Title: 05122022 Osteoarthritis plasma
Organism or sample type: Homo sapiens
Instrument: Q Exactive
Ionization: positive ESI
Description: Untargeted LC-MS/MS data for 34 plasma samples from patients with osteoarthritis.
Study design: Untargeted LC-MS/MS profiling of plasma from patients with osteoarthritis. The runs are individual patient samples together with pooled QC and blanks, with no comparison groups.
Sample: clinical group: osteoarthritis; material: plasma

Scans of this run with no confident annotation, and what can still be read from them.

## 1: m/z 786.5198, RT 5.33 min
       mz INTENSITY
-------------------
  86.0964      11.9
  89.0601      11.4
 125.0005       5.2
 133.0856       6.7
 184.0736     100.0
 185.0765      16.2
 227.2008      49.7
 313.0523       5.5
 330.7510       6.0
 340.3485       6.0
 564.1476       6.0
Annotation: Low-mass fragments fit 89.0601 C4H9O2+, 86.0964 C5H12N+. No formula scored well. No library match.

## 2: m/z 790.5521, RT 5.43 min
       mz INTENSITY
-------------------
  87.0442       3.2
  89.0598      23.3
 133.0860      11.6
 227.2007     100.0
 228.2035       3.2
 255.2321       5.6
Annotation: [M+NH4]+ of C38H76O15; probably CCCCCCCCCCCC(=O)OCCOCCOCCOCCOCCOCCOCCOCCOCCOCCOCCOCCOCCO or a near isomer. Confidence 0.73.
Annotated peaks: m/z 89.0598 C4H9O2+; m/z 133.0860 C6H13O3+; m/z 227.2007 C14H27O2+; m/z 255.2321 C16H31O2+
Candidates for C38H76O15 [M+NH4]+, with the chance of each: CCCCCCCCCCCC(=O)OCCOCCOCCOCCOCCOCCOCCOCCOCCOCCOCCOCCOCCO, p=73%; something else, p=27%

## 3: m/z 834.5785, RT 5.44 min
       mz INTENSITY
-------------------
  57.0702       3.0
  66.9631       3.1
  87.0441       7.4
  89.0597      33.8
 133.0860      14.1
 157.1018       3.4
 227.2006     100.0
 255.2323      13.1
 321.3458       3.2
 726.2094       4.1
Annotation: [M+NH4]+ of C40H80O16; probably CCCCCCCCCCCC(=O)OCCOCCOCCOCCOCCOCCOCCOCCOCCOCCOCCOCCOCCOCCO or a near isomer. Class: Fatty Acyls. Confidence 0.72.
Annotated peaks: m/z 87.0441 C4H7O2+; m/z 89.0597 C4H9O2+; m/z 133.0860 C6H13O3+; m/z 227.2006 C14H27O2+; m/z 255.2323 C16H31O2+
Candidates for C40H80O16 [M+NH4]+, with the chance of each: CCCCCCCCCCCC(=O)OCCOCCOCCOCCOCCOCCOCCOCCOCCOCCOCCOCCOCCOCCO, p=72%; something else, p=28%
